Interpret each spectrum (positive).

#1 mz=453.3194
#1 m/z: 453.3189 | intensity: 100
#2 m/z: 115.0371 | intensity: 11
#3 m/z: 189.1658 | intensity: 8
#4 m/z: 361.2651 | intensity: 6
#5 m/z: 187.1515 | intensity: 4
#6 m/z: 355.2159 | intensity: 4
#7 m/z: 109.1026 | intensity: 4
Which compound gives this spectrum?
Composition C24H46NaO6+; not identified further. This scan alone may not settle the call. tR 426 s.

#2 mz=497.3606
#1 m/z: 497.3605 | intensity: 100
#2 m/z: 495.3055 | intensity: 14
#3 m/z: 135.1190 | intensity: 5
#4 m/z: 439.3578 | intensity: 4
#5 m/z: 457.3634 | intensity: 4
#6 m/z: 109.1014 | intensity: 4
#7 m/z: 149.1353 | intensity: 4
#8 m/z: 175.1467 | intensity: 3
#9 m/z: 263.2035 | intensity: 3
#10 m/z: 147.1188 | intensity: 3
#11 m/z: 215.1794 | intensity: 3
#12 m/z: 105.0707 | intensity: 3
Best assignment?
Best ion formula, uncertain: C30H50NaO4+. tR 400 s.

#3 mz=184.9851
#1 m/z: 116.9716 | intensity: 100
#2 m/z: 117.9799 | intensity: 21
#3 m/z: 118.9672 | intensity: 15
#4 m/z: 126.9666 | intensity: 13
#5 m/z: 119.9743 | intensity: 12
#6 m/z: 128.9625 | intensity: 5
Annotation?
Reads as inorganic or metal-containing ion. tR 663 s.

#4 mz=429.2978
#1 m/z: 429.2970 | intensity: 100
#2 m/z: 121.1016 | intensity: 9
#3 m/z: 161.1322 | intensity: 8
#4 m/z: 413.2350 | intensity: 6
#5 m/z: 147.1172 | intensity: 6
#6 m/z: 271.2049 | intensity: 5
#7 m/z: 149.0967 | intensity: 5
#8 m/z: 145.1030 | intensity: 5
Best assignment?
Best ion formula, uncertain: C25H42NaO4+. tR 435 s.
Assigned peaks: m/z 121.1016 C9H13+; m/z 147.1172 C11H15+; m/z 149.0967 C10H13O+; m/z 161.1322 C12H17+; m/z 271.2049 C19H27O+; m/z 429.2970 C25H42NaO4+ precursor

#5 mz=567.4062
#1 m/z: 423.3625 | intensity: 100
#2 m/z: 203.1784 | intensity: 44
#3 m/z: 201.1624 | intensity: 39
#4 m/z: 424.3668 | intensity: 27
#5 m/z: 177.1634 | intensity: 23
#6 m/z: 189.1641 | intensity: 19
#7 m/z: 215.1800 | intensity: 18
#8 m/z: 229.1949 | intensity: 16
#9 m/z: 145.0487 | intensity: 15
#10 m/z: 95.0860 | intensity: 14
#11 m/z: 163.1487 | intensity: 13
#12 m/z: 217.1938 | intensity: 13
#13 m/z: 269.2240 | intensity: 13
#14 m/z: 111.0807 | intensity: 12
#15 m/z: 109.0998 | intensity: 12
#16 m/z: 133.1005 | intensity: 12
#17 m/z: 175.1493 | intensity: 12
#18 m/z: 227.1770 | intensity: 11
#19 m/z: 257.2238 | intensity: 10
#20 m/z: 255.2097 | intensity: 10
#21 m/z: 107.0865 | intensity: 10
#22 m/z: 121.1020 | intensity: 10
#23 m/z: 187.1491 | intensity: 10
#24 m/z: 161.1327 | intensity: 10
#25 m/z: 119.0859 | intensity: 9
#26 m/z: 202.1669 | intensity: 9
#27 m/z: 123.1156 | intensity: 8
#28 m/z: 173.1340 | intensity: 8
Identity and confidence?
Best ion formula, uncertain: C36H55O5+. tR 484 s.
Candidates for C36H56O6 [M+H-H2O]+, with the chance of each: CC1=C(O)C(=O)CC(OC2CC(C)(C)CC3C4=CCC5C6(C)CCC(O)C(C)(CO)C6CCC5(C)C4(C)CCC23C)O1: 0.14; none of these: 0.86
Assigned peaks: m/z 95.0860 C7H11+; m/z 107.0865 C8H11+; m/z 111.0807 C7H11O+; m/z 119.0859 C9H11+; m/z 121.1020 C9H13+; m/z 133.1005 C10H13+; m/z 145.0487 C6H9O4+; m/z 161.1327 C12H17+; m/z 163.1487 C12H19+; m/z 177.1634 C13H21+; m/z 189.1641 C14H21+; m/z 203.1784 C15H23+; m/z 215.1800 C16H23+; m/z 229.1949 C17H25+; m/z 255.2097 C19H27+; m/z 423.3625 C30H47O+

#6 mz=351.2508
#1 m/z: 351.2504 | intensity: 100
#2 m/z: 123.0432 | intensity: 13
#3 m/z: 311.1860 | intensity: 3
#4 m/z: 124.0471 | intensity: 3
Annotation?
A weak lead: FA 18:1;O2 methyl ester, C19H36O4, [M+Na]+. Another ion of the same compound would help confirm this. tR 404 s.
Assigned peaks: m/z 123.0432 C7H7O2+; m/z 351.2504 C19H36NaO4+ precursor

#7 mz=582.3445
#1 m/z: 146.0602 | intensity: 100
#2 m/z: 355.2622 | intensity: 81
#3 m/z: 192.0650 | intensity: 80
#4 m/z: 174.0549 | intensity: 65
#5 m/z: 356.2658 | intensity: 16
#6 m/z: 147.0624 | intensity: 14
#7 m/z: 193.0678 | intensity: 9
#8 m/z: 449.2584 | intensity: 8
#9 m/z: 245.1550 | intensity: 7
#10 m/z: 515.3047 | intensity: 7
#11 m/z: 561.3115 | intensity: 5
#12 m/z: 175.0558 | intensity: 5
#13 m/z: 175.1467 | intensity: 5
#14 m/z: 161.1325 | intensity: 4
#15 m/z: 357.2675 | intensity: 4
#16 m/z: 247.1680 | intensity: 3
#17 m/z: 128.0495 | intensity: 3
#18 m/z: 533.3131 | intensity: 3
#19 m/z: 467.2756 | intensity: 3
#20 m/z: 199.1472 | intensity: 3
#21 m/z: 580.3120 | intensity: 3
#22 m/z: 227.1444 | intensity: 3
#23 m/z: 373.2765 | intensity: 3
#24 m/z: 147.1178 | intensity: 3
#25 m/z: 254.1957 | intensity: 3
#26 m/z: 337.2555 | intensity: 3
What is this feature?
C34H48NO7+; most likely C34H47NO7 as [M+H]+. No structure assigned. This scan alone may not settle the call. tR 385 s.
Candidates for C34H47NO7 [M+H]+, with the chance of each: CC(CCC(=O)O)C1CCC2C3C(O)CC4CC(OC(=O)CC5C(=O)Nc6ccccc65)CCC4(C)C3CC(O)C12C (in silico): 0.16; none of these: 0.84
Assigned peaks: m/z 146.0602 C9H8NO+; m/z 174.0549 C10H8NO2+; m/z 192.0650 C10H10NO3+; m/z 355.2622 C24H35O2+

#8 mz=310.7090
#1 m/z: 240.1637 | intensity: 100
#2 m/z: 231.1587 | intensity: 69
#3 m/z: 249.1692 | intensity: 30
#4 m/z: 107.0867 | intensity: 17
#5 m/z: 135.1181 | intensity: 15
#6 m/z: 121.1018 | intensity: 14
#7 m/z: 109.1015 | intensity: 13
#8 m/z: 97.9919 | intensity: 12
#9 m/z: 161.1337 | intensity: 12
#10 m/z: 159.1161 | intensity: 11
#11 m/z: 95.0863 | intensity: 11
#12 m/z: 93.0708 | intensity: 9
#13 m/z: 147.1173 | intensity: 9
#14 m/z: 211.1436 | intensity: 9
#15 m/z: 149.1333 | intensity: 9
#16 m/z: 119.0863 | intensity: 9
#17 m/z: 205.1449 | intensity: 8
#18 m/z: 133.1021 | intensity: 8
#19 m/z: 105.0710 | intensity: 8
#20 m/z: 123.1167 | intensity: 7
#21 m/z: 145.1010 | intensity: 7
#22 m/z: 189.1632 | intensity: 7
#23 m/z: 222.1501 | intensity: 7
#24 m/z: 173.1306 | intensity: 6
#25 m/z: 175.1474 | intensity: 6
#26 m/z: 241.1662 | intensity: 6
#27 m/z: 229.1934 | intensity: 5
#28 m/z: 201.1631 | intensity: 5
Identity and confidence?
By mass alone: 109.1015 C8H13+. tR 459 s.

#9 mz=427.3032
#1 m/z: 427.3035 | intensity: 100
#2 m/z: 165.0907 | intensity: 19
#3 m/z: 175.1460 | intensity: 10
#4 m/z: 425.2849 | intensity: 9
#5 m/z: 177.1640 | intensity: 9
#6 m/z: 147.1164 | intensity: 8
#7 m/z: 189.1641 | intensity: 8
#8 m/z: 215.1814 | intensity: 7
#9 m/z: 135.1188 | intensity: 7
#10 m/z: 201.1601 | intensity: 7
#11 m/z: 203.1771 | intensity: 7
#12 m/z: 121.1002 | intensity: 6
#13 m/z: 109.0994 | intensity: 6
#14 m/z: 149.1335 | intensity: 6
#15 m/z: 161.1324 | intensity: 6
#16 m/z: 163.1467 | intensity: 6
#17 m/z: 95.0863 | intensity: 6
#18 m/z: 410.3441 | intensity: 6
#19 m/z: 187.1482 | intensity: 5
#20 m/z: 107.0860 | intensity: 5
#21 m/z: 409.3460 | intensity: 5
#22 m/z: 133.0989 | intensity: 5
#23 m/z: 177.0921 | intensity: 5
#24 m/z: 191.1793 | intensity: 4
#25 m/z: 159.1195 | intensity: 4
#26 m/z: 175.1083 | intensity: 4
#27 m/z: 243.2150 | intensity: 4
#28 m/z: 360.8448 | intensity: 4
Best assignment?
By mass alone: 161.1324 C12H17+, 147.1164 C11H15+, 107.0860 C8H11+. tR 499 s.

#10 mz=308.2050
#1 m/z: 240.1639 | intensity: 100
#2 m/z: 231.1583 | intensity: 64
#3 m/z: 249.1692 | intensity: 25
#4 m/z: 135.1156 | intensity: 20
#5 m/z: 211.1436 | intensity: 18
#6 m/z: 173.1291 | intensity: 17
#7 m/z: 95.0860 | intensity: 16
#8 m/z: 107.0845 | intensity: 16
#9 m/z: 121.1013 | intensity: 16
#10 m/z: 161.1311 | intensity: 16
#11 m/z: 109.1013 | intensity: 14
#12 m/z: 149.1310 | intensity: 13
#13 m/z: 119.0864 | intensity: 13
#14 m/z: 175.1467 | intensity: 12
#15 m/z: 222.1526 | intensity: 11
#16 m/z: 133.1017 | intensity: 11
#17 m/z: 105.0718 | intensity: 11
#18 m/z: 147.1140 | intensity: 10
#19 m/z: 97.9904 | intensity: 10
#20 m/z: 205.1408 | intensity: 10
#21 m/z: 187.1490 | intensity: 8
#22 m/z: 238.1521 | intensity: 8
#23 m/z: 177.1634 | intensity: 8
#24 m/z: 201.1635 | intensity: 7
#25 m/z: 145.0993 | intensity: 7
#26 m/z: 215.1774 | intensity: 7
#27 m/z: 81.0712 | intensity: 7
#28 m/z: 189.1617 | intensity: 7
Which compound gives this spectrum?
By mass alone: 133.1017 C10H13+, 121.1013 C9H13+, 109.1013 C8H13+, 95.0860 C7H11+. tR 461 s.

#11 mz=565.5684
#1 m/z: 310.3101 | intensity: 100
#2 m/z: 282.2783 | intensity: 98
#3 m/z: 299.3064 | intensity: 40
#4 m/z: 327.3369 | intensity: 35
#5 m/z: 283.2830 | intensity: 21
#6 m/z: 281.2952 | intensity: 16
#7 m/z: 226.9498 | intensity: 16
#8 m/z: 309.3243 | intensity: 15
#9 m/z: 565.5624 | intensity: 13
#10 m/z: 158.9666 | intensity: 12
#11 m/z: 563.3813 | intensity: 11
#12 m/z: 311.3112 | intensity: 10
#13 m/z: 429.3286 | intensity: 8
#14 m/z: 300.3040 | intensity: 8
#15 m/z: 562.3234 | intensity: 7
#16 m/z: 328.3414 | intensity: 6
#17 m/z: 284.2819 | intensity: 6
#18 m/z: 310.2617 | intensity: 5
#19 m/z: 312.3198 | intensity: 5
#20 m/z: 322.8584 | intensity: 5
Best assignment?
[M+H]+ of C36H72N2O2; probably N-[2-(hexadecanoylamino)ethyl]octadecanamide, CCCCCCCCCCCCCCCCCC(=O)NCCNC(=O)CCCCCCCCCCCCCCC or a near isomer. tR 586 s.
Candidates for C36H72N2O2 [M+H]+, with the chance of each: N-[2-(hexadecanoylamino)ethyl]octadecanamide, CCCCCCCCCCCCCCCCCC(=O)NCCNC(=O)CCCCCCCCCCCCCCC: 0.72; none of these: 0.28
Assigned peaks: m/z 281.2952 C18H37N2+; m/z 282.2783 C18H36NO+; m/z 299.3064 C18H39N2O+; m/z 310.3101 C20H40NO+; m/z 327.3369 C20H43N2O+; m/z 565.5624 C36H73N2O2+ precursor

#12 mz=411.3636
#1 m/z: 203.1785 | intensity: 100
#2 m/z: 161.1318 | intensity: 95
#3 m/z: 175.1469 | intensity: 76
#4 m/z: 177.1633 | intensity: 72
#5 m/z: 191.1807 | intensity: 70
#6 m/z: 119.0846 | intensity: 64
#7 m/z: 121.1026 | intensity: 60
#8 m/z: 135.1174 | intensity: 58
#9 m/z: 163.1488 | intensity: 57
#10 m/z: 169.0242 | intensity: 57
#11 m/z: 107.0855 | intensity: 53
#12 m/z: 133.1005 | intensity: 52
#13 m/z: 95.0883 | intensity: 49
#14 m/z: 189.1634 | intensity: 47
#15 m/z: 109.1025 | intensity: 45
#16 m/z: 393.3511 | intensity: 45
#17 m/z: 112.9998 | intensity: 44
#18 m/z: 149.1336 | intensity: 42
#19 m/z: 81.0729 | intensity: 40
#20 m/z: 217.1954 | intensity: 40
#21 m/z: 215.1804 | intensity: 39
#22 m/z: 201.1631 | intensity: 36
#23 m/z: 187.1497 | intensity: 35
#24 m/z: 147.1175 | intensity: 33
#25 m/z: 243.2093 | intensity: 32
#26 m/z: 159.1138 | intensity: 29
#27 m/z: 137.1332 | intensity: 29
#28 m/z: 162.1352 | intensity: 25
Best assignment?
C29H47O+; most likely C29H46O as [M+H]+. No structure assigned. tR 496 s.
Candidates for C29H46O [M+H]+, with the chance of each: CC1(C)CCC2CCC3(C)C(=CCC4C5(C)CCC(=O)C(C)(C)C5CCC43C)C2C1: 0.29; CC1CCC2(C)CCC3(C)C(=CCC4C5(C)CCC(=O)C(C)C5CCC43C)C2C1C: 0.03; none of these: 0.68
Assigned peaks: m/z 107.0855 C8H11+; m/z 119.0846 C9H11+; m/z 133.1005 C10H13+; m/z 135.1174 C10H15+; m/z 137.1332 C10H17+; m/z 147.1175 C11H15+; m/z 161.1318 C12H17+; m/z 163.1488 C12H19+; m/z 177.1633 C13H21+; m/z 189.1634 C14H21+; m/z 201.1631 C15H21+; m/z 203.1785 C15H23+; m/z 215.1804 C16H23+; m/z 217.1954 C16H25+; m/z 393.3511 C29H45+ (H2O lost)

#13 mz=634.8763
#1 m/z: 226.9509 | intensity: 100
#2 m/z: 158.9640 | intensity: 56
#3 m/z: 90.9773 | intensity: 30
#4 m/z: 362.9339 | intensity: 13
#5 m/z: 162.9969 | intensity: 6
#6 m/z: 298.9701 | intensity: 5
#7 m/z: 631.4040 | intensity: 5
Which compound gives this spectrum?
Reads as inorganic or metal-containing ion. tR 674 s.

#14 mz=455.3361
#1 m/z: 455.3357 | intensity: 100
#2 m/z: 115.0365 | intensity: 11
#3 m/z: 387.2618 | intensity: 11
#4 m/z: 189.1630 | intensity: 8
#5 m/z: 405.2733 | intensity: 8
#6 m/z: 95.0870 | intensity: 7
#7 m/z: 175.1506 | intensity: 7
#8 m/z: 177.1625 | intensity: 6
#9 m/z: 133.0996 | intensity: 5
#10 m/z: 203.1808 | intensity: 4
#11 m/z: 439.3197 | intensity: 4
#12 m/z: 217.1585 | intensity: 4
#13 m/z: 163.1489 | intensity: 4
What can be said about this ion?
Best ion formula, uncertain: C24H48NaO6+. This scan alone may not settle the call. tR 458 s.

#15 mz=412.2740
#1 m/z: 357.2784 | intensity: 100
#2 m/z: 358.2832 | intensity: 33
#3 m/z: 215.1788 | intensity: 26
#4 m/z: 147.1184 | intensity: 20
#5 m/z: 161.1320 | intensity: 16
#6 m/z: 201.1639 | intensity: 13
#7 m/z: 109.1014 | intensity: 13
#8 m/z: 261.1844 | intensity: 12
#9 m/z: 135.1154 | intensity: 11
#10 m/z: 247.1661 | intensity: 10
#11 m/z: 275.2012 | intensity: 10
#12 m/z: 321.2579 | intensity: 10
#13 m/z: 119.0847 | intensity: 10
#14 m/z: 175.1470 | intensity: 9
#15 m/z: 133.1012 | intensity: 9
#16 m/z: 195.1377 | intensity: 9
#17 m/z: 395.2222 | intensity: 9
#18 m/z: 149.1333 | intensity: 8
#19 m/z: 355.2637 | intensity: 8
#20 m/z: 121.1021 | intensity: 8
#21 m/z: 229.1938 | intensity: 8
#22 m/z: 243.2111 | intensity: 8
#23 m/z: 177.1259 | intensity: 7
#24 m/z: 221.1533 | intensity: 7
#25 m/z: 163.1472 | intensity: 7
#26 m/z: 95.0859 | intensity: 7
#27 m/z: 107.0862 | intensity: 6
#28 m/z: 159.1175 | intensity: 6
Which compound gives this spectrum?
By mass alone: 161.1320 C12H17+, 133.1012 C10H13+, 109.1014 C8H13+, 95.0859 C7H11+. tR 379 s.

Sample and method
Sample origin: Mus musculus
Instrument: maXis
Preparation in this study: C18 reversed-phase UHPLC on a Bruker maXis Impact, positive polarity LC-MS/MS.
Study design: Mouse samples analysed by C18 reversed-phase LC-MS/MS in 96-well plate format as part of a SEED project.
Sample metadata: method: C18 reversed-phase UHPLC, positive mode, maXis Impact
Title: SEED - select analysis files
Accession: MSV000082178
